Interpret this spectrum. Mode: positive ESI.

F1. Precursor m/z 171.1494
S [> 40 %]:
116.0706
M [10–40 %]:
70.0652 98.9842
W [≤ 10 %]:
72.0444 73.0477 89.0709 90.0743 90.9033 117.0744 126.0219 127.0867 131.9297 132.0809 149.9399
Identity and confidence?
Composition C9H19N2O+; not identified further. This scan alone may not settle the call. Much of the strong signal is not assigned to this ion. It comes off at 9.3 min.

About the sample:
Source: Mus musculus
Preparation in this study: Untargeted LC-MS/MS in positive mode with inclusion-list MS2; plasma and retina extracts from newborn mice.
Method: positive mode LC-MS/MS
Dataset: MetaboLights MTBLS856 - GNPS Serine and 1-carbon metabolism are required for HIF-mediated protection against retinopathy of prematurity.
